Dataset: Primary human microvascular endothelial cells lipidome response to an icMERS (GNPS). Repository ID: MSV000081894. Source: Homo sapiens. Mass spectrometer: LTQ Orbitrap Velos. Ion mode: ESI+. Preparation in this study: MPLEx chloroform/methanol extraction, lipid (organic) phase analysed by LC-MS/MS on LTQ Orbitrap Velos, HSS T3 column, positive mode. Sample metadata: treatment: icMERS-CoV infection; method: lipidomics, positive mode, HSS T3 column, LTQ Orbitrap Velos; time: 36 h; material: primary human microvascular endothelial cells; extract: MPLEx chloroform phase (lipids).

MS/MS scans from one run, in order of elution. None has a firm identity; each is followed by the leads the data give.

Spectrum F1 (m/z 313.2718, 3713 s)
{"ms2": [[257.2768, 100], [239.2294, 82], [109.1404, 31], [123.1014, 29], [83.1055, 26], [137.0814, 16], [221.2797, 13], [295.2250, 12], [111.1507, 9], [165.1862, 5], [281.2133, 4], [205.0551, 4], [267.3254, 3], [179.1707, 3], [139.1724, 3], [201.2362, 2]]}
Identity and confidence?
Composition C19H37O3+; not identified further. This scan alone may not settle the call.

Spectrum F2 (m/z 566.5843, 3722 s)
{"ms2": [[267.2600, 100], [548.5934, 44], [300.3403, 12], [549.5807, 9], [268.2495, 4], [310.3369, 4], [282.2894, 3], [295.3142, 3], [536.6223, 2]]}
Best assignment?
Best ion formula, uncertain: C37H76NO2+.

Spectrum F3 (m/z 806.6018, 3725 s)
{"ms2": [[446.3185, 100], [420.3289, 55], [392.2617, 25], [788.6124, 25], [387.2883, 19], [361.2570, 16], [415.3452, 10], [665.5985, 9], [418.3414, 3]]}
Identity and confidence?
Best ion formula, uncertain: C47H85NO7P+.

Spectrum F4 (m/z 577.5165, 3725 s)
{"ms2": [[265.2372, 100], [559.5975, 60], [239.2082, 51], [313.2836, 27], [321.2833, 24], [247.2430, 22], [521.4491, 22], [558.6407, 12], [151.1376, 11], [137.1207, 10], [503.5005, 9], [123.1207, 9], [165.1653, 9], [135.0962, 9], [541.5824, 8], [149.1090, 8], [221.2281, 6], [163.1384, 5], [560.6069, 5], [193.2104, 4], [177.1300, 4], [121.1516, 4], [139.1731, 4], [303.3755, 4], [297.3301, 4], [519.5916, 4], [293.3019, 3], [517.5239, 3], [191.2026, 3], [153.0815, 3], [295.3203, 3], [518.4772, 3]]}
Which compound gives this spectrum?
Composition C37H69O4+; not identified further. This scan alone may not settle the call.

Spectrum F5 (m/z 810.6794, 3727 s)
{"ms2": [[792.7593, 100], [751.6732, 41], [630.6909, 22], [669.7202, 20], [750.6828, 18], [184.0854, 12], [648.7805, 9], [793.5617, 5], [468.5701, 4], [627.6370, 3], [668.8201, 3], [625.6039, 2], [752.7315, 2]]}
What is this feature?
Best ion formula, uncertain: C48H92NO8+. This scan alone may not settle the call. Much of the strong signal is not assigned to this ion.

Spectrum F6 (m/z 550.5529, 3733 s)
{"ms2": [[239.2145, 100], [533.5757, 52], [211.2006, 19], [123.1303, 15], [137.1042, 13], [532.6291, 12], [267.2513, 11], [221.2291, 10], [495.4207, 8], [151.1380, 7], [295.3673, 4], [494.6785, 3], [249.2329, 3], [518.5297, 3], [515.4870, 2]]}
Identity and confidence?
Best ion formula, uncertain: C36H72NO2+. This scan alone may not settle the call. Much of the strong signal is not assigned to this ion.

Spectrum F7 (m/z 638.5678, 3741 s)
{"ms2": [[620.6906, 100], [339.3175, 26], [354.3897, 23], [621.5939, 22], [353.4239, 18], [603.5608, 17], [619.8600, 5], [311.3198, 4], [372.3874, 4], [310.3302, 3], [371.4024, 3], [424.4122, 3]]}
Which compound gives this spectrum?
Best ion formula, uncertain: C39H76NO5+. This scan alone may not settle the call. Much of the strong signal is not assigned to this ion.

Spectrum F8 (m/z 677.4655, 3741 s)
{"ms2": [[565.3418, 100, "C35H50O4P+"], [621.4041, 24, "C39H58O4P+"], [509.2791, 20, "C31H42O4P+"], [439.2014, 12, "C26H32O4P+"], [383.1391, 3], [677.4671, 2, "precursor"]]}
What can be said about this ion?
Best ion formula, uncertain: C43H66O4P+.

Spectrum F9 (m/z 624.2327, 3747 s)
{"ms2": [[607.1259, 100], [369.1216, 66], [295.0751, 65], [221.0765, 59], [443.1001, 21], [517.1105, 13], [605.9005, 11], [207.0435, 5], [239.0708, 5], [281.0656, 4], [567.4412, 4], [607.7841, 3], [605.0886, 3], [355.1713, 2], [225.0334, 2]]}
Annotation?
Likely siloxane background ion. This scan alone may not settle the call.

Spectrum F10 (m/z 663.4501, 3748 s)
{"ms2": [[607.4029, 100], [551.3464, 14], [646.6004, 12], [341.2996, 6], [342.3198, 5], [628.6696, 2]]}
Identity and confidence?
Composition C42H64O4P+; not identified further. This scan alone may not settle the call.

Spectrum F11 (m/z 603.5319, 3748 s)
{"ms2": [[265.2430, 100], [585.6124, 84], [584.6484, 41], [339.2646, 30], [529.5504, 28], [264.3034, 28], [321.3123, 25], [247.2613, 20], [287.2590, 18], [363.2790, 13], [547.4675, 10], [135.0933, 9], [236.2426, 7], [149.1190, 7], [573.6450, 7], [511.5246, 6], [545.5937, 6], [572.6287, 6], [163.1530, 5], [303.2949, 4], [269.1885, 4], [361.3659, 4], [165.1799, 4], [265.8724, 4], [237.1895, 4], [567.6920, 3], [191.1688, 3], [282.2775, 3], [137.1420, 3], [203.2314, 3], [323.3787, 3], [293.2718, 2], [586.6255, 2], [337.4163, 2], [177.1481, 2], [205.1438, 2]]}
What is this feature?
Best ion formula, uncertain: C39H71O4+. This scan alone may not settle the call. Much of the strong signal is not assigned to this ion.

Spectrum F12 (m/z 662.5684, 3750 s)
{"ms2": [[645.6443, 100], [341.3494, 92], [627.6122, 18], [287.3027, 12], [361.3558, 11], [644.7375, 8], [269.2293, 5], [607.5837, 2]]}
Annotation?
Composition C41H76NO5+; not identified further. This scan alone may not settle the call. Much of the strong signal is not assigned to this ion.

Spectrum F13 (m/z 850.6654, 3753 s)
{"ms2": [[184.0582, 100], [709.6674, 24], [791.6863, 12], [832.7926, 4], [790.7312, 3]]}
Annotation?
Best ion formula, uncertain: C50H93NO7P+. This scan alone may not settle the call.

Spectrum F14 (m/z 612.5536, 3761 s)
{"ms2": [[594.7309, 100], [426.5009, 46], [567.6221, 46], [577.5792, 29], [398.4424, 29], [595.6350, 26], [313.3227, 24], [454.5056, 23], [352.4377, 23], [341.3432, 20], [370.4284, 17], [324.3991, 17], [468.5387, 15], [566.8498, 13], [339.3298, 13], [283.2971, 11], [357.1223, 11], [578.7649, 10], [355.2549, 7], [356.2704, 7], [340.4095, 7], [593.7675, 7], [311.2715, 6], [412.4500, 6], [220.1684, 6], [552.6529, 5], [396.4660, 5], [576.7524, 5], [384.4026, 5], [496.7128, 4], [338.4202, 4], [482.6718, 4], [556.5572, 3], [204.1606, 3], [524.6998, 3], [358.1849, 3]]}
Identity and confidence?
Best ion formula, uncertain: C37H74NO5+. Much of the strong signal is not assigned to this ion.

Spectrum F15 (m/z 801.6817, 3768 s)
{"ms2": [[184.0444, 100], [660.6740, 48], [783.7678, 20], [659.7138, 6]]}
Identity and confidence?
Best ion formula, uncertain: C46H94N2O6P+. This scan alone may not settle the call.
